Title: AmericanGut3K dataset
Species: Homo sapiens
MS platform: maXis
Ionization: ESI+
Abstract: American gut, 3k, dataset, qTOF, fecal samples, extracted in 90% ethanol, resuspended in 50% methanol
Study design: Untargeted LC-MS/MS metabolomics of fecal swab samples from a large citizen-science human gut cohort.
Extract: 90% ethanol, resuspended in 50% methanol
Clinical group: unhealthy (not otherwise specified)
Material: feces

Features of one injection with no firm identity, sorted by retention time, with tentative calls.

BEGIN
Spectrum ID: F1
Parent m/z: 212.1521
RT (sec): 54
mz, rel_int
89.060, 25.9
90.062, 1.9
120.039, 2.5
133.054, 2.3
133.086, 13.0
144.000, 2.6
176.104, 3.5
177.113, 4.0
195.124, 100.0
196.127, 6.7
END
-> Mass differences fit NH3 to 195.124.

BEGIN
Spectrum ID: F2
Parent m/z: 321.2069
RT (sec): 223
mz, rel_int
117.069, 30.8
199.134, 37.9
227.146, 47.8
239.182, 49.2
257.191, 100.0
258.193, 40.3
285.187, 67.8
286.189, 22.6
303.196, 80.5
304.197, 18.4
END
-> Ion formula probably C19H29O4+. This ion alone may not settle the call.

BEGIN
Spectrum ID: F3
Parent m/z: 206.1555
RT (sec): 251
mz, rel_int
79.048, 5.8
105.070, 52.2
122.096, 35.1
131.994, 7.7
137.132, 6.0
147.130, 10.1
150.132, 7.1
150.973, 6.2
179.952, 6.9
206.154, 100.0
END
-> Low-mass fragments fit 122.096 C8H12N+, 105.070 C8H9+.

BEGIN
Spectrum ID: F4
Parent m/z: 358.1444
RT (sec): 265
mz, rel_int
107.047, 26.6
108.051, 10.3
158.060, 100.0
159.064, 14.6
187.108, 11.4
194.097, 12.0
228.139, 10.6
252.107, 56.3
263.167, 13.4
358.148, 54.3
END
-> No confident match or formula.

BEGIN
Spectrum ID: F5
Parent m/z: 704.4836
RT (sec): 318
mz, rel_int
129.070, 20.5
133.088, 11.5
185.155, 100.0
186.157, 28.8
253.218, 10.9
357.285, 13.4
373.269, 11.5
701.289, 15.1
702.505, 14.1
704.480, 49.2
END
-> Low-mass fragments fit 129.070 C10H9+.

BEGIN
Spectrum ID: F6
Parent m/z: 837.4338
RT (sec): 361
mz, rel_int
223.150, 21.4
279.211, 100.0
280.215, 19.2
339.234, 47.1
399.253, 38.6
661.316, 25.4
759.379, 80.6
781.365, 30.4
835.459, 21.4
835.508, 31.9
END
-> Unknown.

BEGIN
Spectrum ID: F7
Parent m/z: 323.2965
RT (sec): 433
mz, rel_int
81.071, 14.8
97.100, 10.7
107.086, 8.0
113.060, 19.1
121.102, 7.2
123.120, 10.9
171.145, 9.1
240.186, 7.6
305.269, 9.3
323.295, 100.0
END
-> Composition C21H39O2+; not identified further. A better scan would help confirm this.

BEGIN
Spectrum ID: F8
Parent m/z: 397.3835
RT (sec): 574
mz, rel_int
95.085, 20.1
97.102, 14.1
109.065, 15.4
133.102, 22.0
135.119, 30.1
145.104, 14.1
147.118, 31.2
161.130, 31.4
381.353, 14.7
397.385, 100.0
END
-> Low-mass fragments fit 109.065 C7H9O+, 97.102 C7H13+, 95.085 C7H11+.
